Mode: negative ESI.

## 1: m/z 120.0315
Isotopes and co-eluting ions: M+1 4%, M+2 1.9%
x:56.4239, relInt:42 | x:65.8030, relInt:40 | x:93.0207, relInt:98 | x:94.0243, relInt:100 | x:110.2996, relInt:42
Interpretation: Likely formula C4H3N5 ([M-H]-, ion C4H2N5-). Much of the strong signal is not assigned to this ion. It comes off at 79 s. Energy setting: 40.

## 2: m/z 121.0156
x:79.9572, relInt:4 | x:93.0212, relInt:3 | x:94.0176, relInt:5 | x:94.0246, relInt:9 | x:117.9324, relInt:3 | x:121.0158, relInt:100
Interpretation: Best ion formula, uncertain: C4HN4O-. A better scan would help confirm this. The spectrum may be mixed. It comes off at 64 s. Energy setting: 40.

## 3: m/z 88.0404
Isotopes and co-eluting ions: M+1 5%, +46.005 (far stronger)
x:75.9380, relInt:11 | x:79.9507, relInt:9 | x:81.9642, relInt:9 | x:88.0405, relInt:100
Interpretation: Best ion formula, uncertain: C3H6NO2-. It comes off at 71 s. Energy setting: 40.

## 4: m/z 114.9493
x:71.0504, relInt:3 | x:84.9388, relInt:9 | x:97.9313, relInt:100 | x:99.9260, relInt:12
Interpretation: Reads as inorganic or metal-containing ion. The spectrum may be mixed. It comes off at 71 s. Energy setting: 40.

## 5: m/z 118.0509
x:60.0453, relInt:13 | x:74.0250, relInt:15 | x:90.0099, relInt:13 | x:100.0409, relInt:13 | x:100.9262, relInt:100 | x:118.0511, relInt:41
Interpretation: Composition C4H8NO3-; not identified further. The spectrum may be mixed. It comes off at 65 s. Energy setting: 25.

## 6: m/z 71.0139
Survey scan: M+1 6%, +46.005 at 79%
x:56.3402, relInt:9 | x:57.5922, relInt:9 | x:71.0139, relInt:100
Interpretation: Composition C3H3O2-; not identified further. Another ion of the same compound would help confirm this. It comes off at 79 s. Energy setting: 30.

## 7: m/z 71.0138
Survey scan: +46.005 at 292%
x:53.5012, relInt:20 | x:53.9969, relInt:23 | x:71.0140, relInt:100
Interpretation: Best ion formula, uncertain: C3H3O2-. Possibly formed in the source. It comes off at 69 s. Energy setting: 30.

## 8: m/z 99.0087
x:65.3886, relInt:11 | x:70.4224, relInt:13 | x:71.0139, relInt:100, annotation:C3H3O2- loss of CO | x:99.0085, relInt:28, annotation:C4H3O3- precursor
Interpretation: Likely formula C4H4O3 ([M-H]-, ion C4H3O3-). A better scan would help confirm this. The spectrum may be mixed. It comes off at 78 s. Energy setting: 40.

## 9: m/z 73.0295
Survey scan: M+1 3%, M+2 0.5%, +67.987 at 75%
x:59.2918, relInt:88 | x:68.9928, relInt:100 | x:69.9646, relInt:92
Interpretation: Composition C3H5O2-; not identified further. Possibly formed in the source. Much of the strong signal is not assigned to this ion. It comes off at 66 s. Energy setting: 20.

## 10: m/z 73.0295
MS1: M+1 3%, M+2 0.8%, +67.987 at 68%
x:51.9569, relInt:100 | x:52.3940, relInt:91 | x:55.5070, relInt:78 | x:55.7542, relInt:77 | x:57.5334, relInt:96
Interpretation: Composition C3H5O2-; not identified further. Possibly formed in the source. Much of the strong signal is not assigned to this ion. It comes off at 71 s. Energy setting: 20.

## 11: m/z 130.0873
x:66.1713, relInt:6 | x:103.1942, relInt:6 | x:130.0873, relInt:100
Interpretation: Best ion formula, uncertain: C6H12NO2-. A better scan would help confirm this. The spectrum may be mixed. It comes off at 79 s. Energy setting: 20.

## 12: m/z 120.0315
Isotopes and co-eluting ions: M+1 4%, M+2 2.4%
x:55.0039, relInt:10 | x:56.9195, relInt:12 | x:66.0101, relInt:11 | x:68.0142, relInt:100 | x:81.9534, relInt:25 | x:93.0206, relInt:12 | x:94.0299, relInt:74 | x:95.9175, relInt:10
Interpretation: Composition C4H2N5-; not identified further. A better scan would help confirm this. It comes off at 81 s. Energy setting: 70.

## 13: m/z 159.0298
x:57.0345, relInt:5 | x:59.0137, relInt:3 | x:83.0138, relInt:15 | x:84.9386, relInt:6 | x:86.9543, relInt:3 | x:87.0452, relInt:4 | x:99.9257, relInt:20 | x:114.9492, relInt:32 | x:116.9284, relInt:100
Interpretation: Likely formula C6H8O5 ([M-H]-, ion C6H7O5-). Much of the strong signal is not assigned to this ion. The spectrum may be mixed. It comes off at 64 s. Energy setting: 40.

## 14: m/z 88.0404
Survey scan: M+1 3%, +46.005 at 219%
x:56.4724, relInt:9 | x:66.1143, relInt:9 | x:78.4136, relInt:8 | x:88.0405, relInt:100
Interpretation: Composition C3H6NO2-; not identified further. A better scan would help confirm this. It comes off at 66 s. Energy setting: 40.

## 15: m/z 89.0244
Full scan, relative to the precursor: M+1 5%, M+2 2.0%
x:59.0140, relInt:5, annotation:C2H3O2- loss of CH2O | x:60.1484, relInt:3 | x:71.0140, relInt:17, annotation:C3H3O2- loss of H2O | x:89.0245, relInt:100, annotation:C3H5O3- precursor
Interpretation: Tentatively Glyceraldehyde, O=CC(O)CO or a related isomer (C3H6O3, [M-H]-). It comes off at 78 s. Energy setting: 30.
Structure candidates for C3H6O3 [M-H]-, most likely first: 0.30 Lactic acid, CC(O)C(=O)O; 0.23 Glyceraldehyde, O=CC(O)CO; 0.47 other

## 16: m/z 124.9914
x:82.0045, relInt:15 | x:96.9603, relInt:100, annotation:HO4S- hydrogen sulfate | x:124.9919, relInt:65, annotation:C2H5O4S- precursor
Interpretation: Likely Ethyl sulfate, CCOS(=O)(=O)O (C2H6O4S, [M-H]-). A better scan would help confirm this. It comes off at 67 s. Energy setting: 40.
Structure candidates for C2H6O4S [M-H]-, most likely first: 0.82 Ethyl sulfate, CCOS(=O)(=O)O; 0.18 other

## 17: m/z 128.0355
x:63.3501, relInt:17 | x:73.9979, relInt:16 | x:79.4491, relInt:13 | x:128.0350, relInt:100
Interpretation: Best ion formula, uncertain: C5H6NO3-. A better scan would help confirm this. The spectrum may be mixed. It comes off at 72 s. Energy setting: 20.

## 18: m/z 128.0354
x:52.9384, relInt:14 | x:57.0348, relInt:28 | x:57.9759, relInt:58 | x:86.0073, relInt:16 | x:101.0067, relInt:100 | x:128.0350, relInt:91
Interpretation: Composition C5H6NO3-; not identified further. A better scan would help confirm this. The spectrum may be mixed. It comes off at 79 s. Energy setting: 20.

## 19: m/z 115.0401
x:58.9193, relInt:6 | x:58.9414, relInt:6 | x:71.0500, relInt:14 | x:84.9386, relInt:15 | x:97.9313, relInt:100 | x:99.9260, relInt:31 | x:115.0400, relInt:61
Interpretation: Composition C5H7O3-; not identified further. The spectrum may be mixed. It comes off at 68 s. Energy setting: 40.

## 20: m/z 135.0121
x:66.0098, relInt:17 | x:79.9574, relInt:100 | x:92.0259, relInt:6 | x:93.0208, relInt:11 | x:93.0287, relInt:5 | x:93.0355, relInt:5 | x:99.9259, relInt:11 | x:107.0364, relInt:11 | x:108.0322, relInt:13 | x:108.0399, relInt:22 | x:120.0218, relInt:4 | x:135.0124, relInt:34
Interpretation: Likely formula C4H8O3S ([M-H]-, ion C4H7O3S-). The spectrum may be mixed. It comes off at 73 s. Energy setting: 40.
Structure candidates for C4H8O3S [M-H]-, most likely first: 0.26 2-Methylprop-2-ene-1-sulfonic acid, C=C(C)CS(=O)(=O)O; 0.09 but-2-ene-1-sulfonic acid, CC=CCS(=O)(=O)O; 0.04 cyclopropylmethanesulfonic acid, O=S(=O)(O)CC1CC1; 0.61 other

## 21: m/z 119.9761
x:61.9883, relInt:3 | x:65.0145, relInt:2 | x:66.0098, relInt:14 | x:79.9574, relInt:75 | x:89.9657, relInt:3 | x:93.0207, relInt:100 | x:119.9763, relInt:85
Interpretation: Likely formula C2H3NO3S ([M-H]-, ion C2H2NO3S-). The spectrum may be mixed. It comes off at 72 s. Energy setting: 40.

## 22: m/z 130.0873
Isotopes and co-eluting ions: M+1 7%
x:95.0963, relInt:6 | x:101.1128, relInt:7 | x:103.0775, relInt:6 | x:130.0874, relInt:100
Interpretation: Best ion formula, uncertain: C6H12NO2-. It comes off at 68 s. Energy setting: 20.

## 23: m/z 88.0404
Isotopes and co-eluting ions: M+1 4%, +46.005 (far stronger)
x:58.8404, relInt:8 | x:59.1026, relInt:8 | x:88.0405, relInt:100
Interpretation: Best ion formula, uncertain: C3H6NO2-. A better scan would help confirm this. It comes off at 76 s. Energy setting: 40.

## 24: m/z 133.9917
x:66.0098, relInt:10 | x:79.9573, relInt:4 | x:80.9652, relInt:100, annotation:HO3S- loss of C3H3N | x:92.0255, relInt:14 | x:107.0363, relInt:59 | x:133.9919, relInt:24, annotation:C3H4NO3S- precursor
Interpretation: Best ion formula, uncertain: C3H4NO3S-. Another ion of the same compound would help confirm this. The spectrum may be mixed. It comes off at 78 s. Energy setting: 40.

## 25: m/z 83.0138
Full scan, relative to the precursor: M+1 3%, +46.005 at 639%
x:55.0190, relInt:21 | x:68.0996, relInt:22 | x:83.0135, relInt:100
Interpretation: Composition C4H3O2-; not identified further. Possibly formed in the source. It comes off at 79 s. Energy setting: 40.

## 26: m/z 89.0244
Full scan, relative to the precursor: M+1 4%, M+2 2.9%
x:54.3624, relInt:3 | x:59.0139, relInt:3, annotation:C2H3O2- loss of CH2O | x:71.0137, relInt:8, annotation:C3H3O2- loss of H2O | x:89.0244, relInt:100, annotation:C3H5O3- precursor
Interpretation: Tentatively Glyceraldehyde, O=CC(O)CO or a related isomer (C3H6O3, [M-H]-). It comes off at 73 s. Energy setting: 30.
Structure candidates for C3H6O3 [M-H]-, most likely first: 0.30 Lactic acid, CC(O)C(=O)O; 0.23 Glyceraldehyde, O=CC(O)CO; 0.47 other

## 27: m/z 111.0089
x:55.0190, relInt:100, annotation:C3H3O- loss of C2O2 | x:62.8353, relInt:55
Interpretation: Likely formula C5H4O3 ([M-H]-, ion C5H3O3-). A better scan would help confirm this. The spectrum may be mixed. It comes off at 72 s. Energy setting: 30.
Structure candidates for C5H4O3 [M-H]-, most likely first: 0.12 3-hydroxy-2H-pyran-2-one, O=c1occcc1O; 0.05 2-hydroxyfuran-3-carbaldehyde, O=Cc1ccoc1O; 0.05 5-hydroxyfuran-2-carbaldehyde, O=Cc1ccc(O)o1; 0.04 3-hydroxyfuran-2-carbaldehyde, O=Cc1occc1O; 0.03 5-hydroxycyclopent-3-ene-1,2-dione, O=C1C=CC(O)C1=O (in silico); 0.71 other

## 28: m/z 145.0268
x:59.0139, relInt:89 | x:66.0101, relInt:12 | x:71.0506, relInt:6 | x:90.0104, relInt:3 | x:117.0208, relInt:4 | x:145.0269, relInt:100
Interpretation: Composition C5HN6-; not identified further. A better scan would help confirm this. The spectrum may be mixed. It comes off at 70 s. Energy setting: 40.

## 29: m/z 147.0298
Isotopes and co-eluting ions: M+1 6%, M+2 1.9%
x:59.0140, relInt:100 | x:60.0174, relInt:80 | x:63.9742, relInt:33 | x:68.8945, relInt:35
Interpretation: Composition C5H7O5-; not identified further. Much of the strong signal is not assigned to this ion. It comes off at 78 s. Energy setting: 40.

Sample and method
Instrument: Thermo Orbitrap Exploris 120
Preparation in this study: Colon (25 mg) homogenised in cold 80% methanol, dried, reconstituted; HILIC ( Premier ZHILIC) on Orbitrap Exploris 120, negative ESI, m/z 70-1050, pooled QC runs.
Sample metadata: run type: pooled QC; material: Colon; chromatography: HILIC; Premier ZHILIC column (2.1 × 100 mm, 1.7 μm)
Study: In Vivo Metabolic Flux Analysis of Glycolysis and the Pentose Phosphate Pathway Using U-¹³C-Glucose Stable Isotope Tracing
